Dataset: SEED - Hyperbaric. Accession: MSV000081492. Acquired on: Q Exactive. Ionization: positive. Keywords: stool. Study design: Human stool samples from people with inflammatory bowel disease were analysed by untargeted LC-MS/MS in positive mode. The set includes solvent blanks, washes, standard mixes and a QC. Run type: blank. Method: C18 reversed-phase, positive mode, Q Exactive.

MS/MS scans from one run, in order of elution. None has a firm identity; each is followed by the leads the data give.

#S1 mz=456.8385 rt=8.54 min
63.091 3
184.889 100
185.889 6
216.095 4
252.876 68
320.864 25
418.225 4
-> Reads as inorganic or metal-containing ion. Confidence 0.80.

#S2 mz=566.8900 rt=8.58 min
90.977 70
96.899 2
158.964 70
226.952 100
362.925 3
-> Reads as inorganic or metal-containing ion. Confidence 0.80.

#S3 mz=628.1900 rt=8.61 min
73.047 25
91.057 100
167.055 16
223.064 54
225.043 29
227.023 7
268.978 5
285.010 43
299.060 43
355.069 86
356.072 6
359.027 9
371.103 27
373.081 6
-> Reads as siloxane background ion. Confidence 0.95.

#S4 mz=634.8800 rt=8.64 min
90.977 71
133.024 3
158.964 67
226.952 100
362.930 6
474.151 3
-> Reads as inorganic or metal-containing ion. Confidence 0.80.

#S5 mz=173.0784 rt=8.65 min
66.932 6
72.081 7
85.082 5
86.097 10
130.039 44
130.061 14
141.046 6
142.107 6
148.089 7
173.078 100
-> No formula scored well. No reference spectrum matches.

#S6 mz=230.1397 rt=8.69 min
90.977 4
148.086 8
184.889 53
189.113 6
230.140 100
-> The ion is C12H16N5+. This scan alone may not settle the call.

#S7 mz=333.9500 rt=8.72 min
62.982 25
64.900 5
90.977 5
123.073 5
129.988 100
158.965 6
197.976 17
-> Reads as inorganic or metal-containing ion. Confidence 0.80.

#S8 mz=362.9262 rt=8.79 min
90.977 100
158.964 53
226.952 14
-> Likely salt cluster ion: C5H5O10Na6+. Confidence 0.94.

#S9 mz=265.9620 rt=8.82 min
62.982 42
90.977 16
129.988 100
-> Reads as inorganic or metal-containing ion. Confidence 0.80.

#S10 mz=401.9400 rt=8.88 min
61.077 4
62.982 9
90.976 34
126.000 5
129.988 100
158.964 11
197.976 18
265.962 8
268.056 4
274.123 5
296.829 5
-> Reads as inorganic or metal-containing ion. Confidence 0.80.

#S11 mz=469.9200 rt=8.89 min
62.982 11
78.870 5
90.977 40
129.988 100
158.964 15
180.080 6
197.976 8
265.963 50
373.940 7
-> Reads as inorganic or metal-containing ion. Confidence 0.80.

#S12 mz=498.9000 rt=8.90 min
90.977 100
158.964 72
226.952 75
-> Likely salt cluster ion: C7H3O10F6Na6+. Confidence 0.96.

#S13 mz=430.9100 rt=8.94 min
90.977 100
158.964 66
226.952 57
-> Reads as inorganic or metal-containing ion. Confidence 0.80.

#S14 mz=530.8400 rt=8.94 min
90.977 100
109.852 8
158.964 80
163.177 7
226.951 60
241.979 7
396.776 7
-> Likely salt cluster ion: C5H9O12Cl2Na7K+. Confidence 0.85.

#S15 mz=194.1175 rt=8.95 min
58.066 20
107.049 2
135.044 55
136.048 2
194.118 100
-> Tentatively (4-carboxyphenyl)methyl-trimethylazanium, C[N+](C)(C)Cc1ccc(C(=O)O)cc1 (C11H16NO2, [M]+). Confidence 0.58.
Ranked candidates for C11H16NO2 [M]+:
(4-carboxyphenyl)methyl-trimethylazanium, C[N+](C)(C)Cc1ccc(C(=O)O)cc1 (58%)
(3-carboxyphenyl)methyl-trimethylazanium, C[N+](C)(C)Cc1cccc(C(=O)O)c1 (6%)
something else (36%)
Fragment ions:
58.066 = C3H8N+
107.049 = C7H7O+ (loss of C4H9NO)
135.044 = C8H7O2+ (loss of C3H9N)
194.118 = C11H16NO2+ (precursor)

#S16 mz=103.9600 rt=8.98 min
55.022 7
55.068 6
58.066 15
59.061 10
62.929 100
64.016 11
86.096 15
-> Reads as inorganic or metal-containing ion. This scan alone may not settle the call. Confidence 0.78.

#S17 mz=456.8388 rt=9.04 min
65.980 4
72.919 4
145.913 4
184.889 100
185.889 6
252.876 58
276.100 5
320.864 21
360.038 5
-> Reads as inorganic or metal-containing ion. Confidence 0.80.

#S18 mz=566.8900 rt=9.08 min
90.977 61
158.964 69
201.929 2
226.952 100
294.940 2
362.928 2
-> Reads as inorganic or metal-containing ion. Confidence 0.80.

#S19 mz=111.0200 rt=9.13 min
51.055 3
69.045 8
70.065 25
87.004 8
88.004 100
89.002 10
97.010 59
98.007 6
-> No formula scored well. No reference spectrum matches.

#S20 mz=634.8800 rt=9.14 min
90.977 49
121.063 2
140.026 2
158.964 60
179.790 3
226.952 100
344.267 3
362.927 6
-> Reads as inorganic or metal-containing ion. Confidence 0.80.

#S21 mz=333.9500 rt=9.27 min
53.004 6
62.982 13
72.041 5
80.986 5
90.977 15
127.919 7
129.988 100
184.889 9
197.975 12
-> Reads as inorganic or metal-containing ion. Confidence 0.80.

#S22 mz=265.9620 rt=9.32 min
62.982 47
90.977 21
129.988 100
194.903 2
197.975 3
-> Reads as inorganic or metal-containing ion. Confidence 0.80.

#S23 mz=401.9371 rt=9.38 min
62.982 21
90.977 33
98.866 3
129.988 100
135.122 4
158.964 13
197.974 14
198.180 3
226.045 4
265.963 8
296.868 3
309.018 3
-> Reads as inorganic or metal-containing ion. Confidence 0.80.

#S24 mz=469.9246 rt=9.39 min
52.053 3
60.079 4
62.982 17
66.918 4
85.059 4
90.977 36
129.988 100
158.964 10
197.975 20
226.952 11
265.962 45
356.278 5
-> Reads as inorganic or metal-containing ion. Confidence 0.80.

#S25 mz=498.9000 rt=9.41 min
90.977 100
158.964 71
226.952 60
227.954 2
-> Likely salt cluster ion: C7H3O10F6Na6+. Confidence 0.96.

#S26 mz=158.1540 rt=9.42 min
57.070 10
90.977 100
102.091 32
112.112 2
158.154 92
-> C9H20NO+; most likely C9H19NO as [M+H]+. No structure assigned.

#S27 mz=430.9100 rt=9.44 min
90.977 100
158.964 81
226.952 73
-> Reads as inorganic or metal-containing ion. Confidence 0.80.

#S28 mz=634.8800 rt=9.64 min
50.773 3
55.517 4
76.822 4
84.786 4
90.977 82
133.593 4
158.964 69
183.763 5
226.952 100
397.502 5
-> Reads as inorganic or metal-containing ion. Confidence 0.80.

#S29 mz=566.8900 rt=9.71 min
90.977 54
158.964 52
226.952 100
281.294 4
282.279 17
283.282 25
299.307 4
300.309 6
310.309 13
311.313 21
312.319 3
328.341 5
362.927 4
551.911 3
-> Likely salt cluster ion: C8O8F12Na5+. Confidence 0.82.
